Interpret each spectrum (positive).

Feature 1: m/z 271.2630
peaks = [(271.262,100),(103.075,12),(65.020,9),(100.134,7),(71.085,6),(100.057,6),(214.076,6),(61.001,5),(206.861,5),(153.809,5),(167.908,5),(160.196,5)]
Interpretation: Best ion formula, uncertain: C17H35O2+. It comes off at 0.2 min.

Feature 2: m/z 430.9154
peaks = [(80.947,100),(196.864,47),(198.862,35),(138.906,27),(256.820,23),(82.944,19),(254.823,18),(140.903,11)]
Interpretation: Reads as inorganic or metal-containing ion. Confidence 0.80. It comes off at 0.6 min.

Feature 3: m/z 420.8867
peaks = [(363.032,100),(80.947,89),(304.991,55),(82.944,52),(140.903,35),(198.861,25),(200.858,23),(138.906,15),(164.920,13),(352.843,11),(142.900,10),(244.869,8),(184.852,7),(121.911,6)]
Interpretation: Reads as inorganic or metal-containing ion. Confidence 0.80. It comes off at 0.6 min.

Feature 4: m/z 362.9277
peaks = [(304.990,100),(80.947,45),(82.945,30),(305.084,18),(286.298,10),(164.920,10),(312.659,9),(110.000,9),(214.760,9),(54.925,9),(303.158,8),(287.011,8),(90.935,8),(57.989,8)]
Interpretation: Reads as inorganic or metal-containing ion. Confidence 0.80. It comes off at 0.6 min.

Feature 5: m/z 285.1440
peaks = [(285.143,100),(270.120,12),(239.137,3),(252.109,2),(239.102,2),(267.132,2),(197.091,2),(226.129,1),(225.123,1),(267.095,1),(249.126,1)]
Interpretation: [M+H]+ of C13H20N2O5; best candidate, uncertain: Palythene, CC=CNC1=C(OC)C(=NCC(=O)O)CC(O)(CO)C1. Confidence 0.61. It comes off at 0.6 min.
Peak formulas, by exact mass: m/z 197.091 C9H13N2O3+ loss of C4H8O2; m/z 225.123 C11H17N2O3+ loss of C2H4O2; m/z 239.102 C11H15N2O4+ loss of C2H6O; m/z 239.137 C12H19N2O3+ loss of CH2O2; m/z 252.109 C12H16N2O4+•; m/z 267.132 C13H19N2O4+ loss of H2O; m/z 270.120 C12H18N2O5+•; m/z 285.143 C13H21N2O5+ precursor
Chance of each structure for C13H20N2O5 [M+H]+: Palythene, CC=CNC1=C(OC)C(=NCC(=O)O)CC(O)(CO)C1: 61%; CC=C(NC1=C(OC)C(=NC)CC(O)(CO)C1)C(=O)O (in silico): 4%; COC1=C(NCC(=O)O)CCCCCC1=NCC(=O)O: 3%; something else: 32%

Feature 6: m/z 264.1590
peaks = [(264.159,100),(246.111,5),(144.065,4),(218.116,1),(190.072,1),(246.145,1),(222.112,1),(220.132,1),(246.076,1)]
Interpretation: The ion is C15H22NO3+. It comes off at 0.7 min.

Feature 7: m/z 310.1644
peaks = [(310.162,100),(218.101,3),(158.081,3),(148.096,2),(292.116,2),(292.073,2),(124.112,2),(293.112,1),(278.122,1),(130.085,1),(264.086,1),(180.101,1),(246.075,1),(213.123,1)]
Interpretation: Best ion formula, uncertain: C16H24NO5+. The call may need more than this one scan. Confidence 0.67. It comes off at 0.7 min.
Peak formulas, by exact mass: m/z 124.112 C8H14N+; m/z 130.085 C6H12NO2+; m/z 148.096 C6H14NO3+; m/z 158.081 C7H12NO3+; m/z 180.101 C10H14NO2+; m/z 218.101 C9H16NO5+ loss of C7H8; m/z 310.162 C16H24NO5+ precursor

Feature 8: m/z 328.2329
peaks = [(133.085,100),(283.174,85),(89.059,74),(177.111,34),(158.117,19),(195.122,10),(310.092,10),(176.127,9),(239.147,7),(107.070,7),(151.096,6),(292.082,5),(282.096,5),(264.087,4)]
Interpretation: [M+NH4]+ of C14H30O7; best candidate, uncertain: CCOCCOCCOCCOCCOCCOCCO. Confidence 0.60. It comes off at 0.7 min.
Peak formulas, by exact mass: m/z 89.059 C4H9O2+; m/z 107.070 C4H11O3+; m/z 151.096 C6H15O4+; m/z 158.117 C8H16NO2+; m/z 176.127 C8H18NO3+; m/z 177.111 C8H17O4+; m/z 195.122 C8H19O5+; m/z 283.174 C12H27O7+ loss of C2H7N
Chance of each structure for C14H30O7 [M+NH4]+: CCOCCOCCOCCOCCOCCOCCO: 60%; something else: 40%

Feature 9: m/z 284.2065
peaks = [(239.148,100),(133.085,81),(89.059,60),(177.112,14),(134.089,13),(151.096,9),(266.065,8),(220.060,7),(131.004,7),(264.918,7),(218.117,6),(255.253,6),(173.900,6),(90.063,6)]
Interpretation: Likely formula C12H26O6 ([M+NH4]+, ion C12H30NO6+). This scan alone may not settle the call. Confidence 0.81. It comes off at 0.7 min.
Peak formulas, by exact mass: m/z 89.059 C4H9O2+; m/z 151.096 C6H15O4+; m/z 239.148 C10H23O6+ loss of C2H7N

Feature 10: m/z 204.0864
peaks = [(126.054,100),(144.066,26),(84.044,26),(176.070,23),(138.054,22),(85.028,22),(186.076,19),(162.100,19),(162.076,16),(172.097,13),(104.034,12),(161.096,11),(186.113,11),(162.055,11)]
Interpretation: Losses from the precursor: H2O to 186.076, C2H2O to 162.076, C2H4O2 to 144.066. Tentative formulas, best first: C8H14NO5+ (47% of fragment height). If C8H14NO5+: fragment formulas: 186.076 C8H12NO4+, 162.076 C6H12NO4+, 144.066 C6H10NO3+, 138.054 C7H8NO2+, 126.054 C6H8NO2+, 104.034 C3H6NO3+, 85.028 C4H5O2+, 84.044 C4H6NO+. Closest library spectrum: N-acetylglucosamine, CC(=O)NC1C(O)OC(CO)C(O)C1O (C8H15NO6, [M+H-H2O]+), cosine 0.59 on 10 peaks; too weak to name it. It comes off at 0.8 min.

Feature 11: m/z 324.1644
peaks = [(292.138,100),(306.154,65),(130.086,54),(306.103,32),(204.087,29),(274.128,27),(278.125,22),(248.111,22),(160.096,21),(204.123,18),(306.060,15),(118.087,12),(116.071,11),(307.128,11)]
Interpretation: Likely formula C13H25NO8 ([M+H]+, ion C13H26NO8+). Confidence 0.78. It comes off at 0.8 min.
Peak formulas, by exact mass: m/z 116.071 C5H10NO2+; m/z 118.087 C5H12NO2+; m/z 130.086 C6H12NO2+; m/z 160.096 C7H14NO3+; m/z 204.087 C8H14NO5+; m/z 204.123 C9H18NO4+; m/z 274.128 C12H20NO6+ loss of CH6O2; m/z 292.138 C12H22NO7+ loss of CH4O; m/z 306.154 C13H24NO7+ loss of H2O

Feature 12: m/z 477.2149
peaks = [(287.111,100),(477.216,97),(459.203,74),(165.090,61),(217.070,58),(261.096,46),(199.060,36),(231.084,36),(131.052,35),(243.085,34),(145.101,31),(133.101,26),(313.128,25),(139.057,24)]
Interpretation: Losses from the precursor: H2O to 459.203. Fragments with one fitting formula: 165.090 C10H13O2+, 145.101 C11H13+. Tentative formulas, best first: C22H37O9S+ (91% of fragment height). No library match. It comes off at 0.9 min.

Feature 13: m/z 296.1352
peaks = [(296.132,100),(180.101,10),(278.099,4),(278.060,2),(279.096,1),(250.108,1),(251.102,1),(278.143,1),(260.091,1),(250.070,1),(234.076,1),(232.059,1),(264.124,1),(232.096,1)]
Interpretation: Formula: undetermined. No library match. It comes off at 1.0 min.

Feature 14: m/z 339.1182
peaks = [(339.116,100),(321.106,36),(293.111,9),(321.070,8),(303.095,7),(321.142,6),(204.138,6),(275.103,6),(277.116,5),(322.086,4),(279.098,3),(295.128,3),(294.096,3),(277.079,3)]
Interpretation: Likely formula C15H18N2O7 ([M+H]+, ion C15H19N2O7+). It comes off at 1.1 min.

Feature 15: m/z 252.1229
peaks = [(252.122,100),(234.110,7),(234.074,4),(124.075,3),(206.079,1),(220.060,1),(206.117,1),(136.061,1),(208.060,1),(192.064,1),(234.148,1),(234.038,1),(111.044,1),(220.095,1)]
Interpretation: Likely formula C13H17NO4 ([M+H]+, ion C13H18NO4+). It comes off at 1.1 min.

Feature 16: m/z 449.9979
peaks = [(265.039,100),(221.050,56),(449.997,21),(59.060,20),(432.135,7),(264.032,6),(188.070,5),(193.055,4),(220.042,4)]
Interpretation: Fragments with one fitting formula: 59.060 C2H7N2+. Tentative formulas, best first: C18H13ClN3O5S2+ (82% of fragment height). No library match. It comes off at 1.1 min.

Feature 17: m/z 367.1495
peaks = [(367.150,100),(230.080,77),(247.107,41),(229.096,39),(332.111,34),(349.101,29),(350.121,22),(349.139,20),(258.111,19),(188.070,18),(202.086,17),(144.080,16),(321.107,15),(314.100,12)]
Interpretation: [M+H]+ of C17H22N2O7; best candidate, uncertain: Tryptophan 2-C-mannoside, NC(Cc1c(C2OC(CO)C(O)C(O)C2O)[nH]c2ccccc12)C(=O)O. Confidence 0.60. It comes off at 1.2 min.
Peak formulas, by exact mass: m/z 144.080 C10H10N+; m/z 188.070 C11H10NO2+; m/z 202.086 C12H12NO2+; m/z 229.096 C13H13N2O2+; m/z 230.080 C13H12NO3+; m/z 247.107 C13H15N2O3+; m/z 258.111 C15H16NO3+; m/z 314.100 C17H16NO5+ loss of 2 H2O + NH3; m/z 321.107 C15H17N2O6+ loss of C2H6O; m/z 332.111 C17H18NO6+ loss of H2O + NH3; m/z 349.139 C17H21N2O6+ loss of H2O; m/z 350.121 C17H20NO7+ loss of NH3; m/z 367.150 C17H23N2O7+ precursor
Chance of each structure for C17H22N2O7 [M+H]+: Tryptophan 2-C-mannoside, NC(Cc1c(C2OC(CO)C(O)C(O)C2O)[nH]c2ccccc12)C(=O)O: 60%; O=C(O)C1Cc2c([nH]c3ccccc23)C(C(O)C(O)C(O)C(O)CO)N1: 10%; 1-beta-D-Glucopyranosyl-L-tryptophan, NC(Cc1cn(C2OC(CO)C(O)C(O)C2O)c2ccccc12)C(=O)O: 6%; something else: 24%

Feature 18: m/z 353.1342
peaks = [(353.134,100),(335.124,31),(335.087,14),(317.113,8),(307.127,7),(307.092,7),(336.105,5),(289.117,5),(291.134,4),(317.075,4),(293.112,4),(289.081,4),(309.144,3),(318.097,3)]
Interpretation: Best ion formula, uncertain: C16H21N2O7+. This scan alone may not settle the call. Confidence 0.83. It comes off at 1.2 min.
Peak formulas, by exact mass: m/z 289.081 C14H13N2O5+ loss of C2H8O2; m/z 289.117 C15H17N2O4+ loss of CH2O2 + H2O; m/z 293.112 C14H17N2O5+ loss of C2H4O2; m/z 307.092 C14H15N2O6+ loss of C2H6O; m/z 307.127 C15H19N2O5+ loss of CH2O2; m/z 309.144 C15H21N2O5+ loss of CO2; m/z 317.113 C16H17N2O5+ loss of 2 H2O; m/z 318.097 C16H16NO6+ loss of H2O + NH3; m/z 335.124 C16H19N2O6+ loss of H2O; m/z 353.134 C16H21N2O7+ precursor

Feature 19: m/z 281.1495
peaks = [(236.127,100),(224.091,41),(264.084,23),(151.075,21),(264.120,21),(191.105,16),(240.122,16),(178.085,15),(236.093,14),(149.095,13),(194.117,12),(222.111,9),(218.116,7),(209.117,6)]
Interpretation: The ion is C14H21N2O4+. This scan alone may not settle the call. Confidence 0.92. It comes off at 1.5 min.
Peak formulas, by exact mass: m/z 149.095 C10H13O+; m/z 151.075 C9H11O2+; m/z 178.085 C10H12NO2+; m/z 191.105 C12H15O2+ loss of C2H6N2O2; m/z 194.117 C11H16NO2+ loss of C3H5NO2; m/z 209.117 C12H17O3+ loss of C2H4N2O; m/z 218.116 C13H16NO2+ loss of CH5NO2; m/z 222.111 C12H16NO3+ loss of C2H5NO; m/z 224.091 C11H14NO4+ loss of C3H7N; m/z 236.127 C13H18NO3+ loss of CH3NO; m/z 240.122 C12H18NO4+ loss of C2H3N

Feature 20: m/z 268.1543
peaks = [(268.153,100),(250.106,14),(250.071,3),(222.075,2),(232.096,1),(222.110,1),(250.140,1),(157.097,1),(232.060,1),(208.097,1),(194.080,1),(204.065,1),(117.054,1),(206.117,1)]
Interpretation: Best ion formula, uncertain: C14H22NO4+. Another ion of the same compound would help confirm this. It comes off at 1.5 min.

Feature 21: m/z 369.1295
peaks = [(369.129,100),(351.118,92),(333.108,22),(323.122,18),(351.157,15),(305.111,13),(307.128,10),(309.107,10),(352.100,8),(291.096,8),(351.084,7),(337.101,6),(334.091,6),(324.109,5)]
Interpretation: Likely formula C16H20N2O8 ([M+H]+, ion C16H21N2O8+). This scan alone may not settle the call. Confidence 0.80. It comes off at 1.6 min.
Peak formulas, by exact mass: m/z 291.096 C14H15N2O5+ loss of C2H6O3; m/z 307.128 C15H19N2O5+ loss of CH2O3; m/z 309.107 C14H17N2O6+ loss of C2H4O2; m/z 323.122 C15H19N2O6+ loss of CH2O2; m/z 334.091 C16H16NO7+ loss of H2O + NH3; m/z 337.101 C15H17N2O7+ loss of CH4O; m/z 351.118 C16H19N2O7+ loss of H2O; m/z 352.100 C16H18NO8+ loss of NH3; m/z 369.129 C16H21N2O8+ precursor

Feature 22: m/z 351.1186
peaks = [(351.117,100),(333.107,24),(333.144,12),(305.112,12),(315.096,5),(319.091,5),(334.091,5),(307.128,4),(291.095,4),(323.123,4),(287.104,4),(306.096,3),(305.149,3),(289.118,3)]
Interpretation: Best ion formula, uncertain: C16H19N2O7+. Another ion of the same compound would help confirm this. Confidence 0.63. It comes off at 1.7 min.
Peak formulas, by exact mass: m/z 289.118 C15H17N2O4+ loss of CH2O3; m/z 305.112 C15H17N2O5+ loss of CH2O2; m/z 306.096 C15H16NO6+ loss of CH3NO; m/z 307.128 C15H19N2O5+ loss of CO2; m/z 315.096 C16H15N2O5+ loss of 2 H2O; m/z 319.091 C15H15N2O6+ loss of CH4O; m/z 323.123 C15H19N2O6+ loss of CO; m/z 333.107 C16H17N2O6+ loss of H2O; m/z 334.091 C16H16NO7+ loss of NH3; m/z 351.117 C16H19N2O7+ precursor

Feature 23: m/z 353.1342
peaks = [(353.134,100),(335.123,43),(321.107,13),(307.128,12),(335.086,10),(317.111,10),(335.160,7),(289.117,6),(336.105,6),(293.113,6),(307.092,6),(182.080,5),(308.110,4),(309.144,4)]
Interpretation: Best ion formula, uncertain: C16H21N2O7+. The call may need more than this one scan. Confidence 0.68. It comes off at 1.9 min.
Peak formulas, by exact mass: m/z 182.080 C9H12NO3+; m/z 289.117 C15H17N2O4+ loss of CH2O2 + H2O; m/z 293.113 C14H17N2O5+ loss of C2H4O2; m/z 307.092 C14H15N2O6+ loss of C2H6O; m/z 307.128 C15H19N2O5+ loss of CH2O2; m/z 309.144 C15H21N2O5+ loss of CO2; m/z 317.111 C16H17N2O5+ loss of 2 H2O; m/z 321.107 C15H17N2O6+ loss of CH4O; m/z 335.123 C16H19N2O6+ loss of H2O; m/z 353.134 C16H21N2O7+ precursor

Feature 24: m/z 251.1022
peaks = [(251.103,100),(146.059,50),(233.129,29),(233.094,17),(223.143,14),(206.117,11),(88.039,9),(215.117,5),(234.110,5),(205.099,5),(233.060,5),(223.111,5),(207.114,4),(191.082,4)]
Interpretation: The ion is C12H15N2O4+. It comes off at 2.1 min.

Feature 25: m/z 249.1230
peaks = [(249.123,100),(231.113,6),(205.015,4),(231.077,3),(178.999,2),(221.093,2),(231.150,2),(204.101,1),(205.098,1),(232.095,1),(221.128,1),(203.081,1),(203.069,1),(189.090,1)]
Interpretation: The ion is C13H17N2O3+. This scan alone may not settle the call. It comes off at 2.2 min.

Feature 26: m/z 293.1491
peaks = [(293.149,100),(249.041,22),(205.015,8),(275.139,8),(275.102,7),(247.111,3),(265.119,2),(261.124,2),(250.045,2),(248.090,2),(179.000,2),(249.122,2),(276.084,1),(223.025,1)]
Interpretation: The ion is C15H21N2O4+. This scan alone may not settle the call. It comes off at 2.2 min.

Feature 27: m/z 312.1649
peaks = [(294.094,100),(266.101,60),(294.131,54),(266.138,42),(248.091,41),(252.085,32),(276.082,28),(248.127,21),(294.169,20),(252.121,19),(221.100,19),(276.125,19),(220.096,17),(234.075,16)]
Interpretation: Best ion formula, uncertain: C12H26NO8+. This scan alone may not settle the call. It comes off at 2.3 min.

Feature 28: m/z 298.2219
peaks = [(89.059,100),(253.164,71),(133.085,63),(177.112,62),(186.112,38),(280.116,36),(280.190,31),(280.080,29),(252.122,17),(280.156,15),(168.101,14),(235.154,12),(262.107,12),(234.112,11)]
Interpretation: Best ion formula, uncertain: C13H32NO6+. This scan alone may not settle the call. It comes off at 2.8 min.

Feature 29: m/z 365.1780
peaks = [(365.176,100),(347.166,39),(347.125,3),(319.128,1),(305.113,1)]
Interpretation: Losses from the precursor: H2O to 347.166. Tentative formulas, best first: C20H29O4S+ (42% of fragment height). If right, neutral C20H28O4S, [M+H]+. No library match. It comes off at 2.8 min.

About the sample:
Source given for the study: environmental samples
MS platform: LTQ Orbitrap Elite
Run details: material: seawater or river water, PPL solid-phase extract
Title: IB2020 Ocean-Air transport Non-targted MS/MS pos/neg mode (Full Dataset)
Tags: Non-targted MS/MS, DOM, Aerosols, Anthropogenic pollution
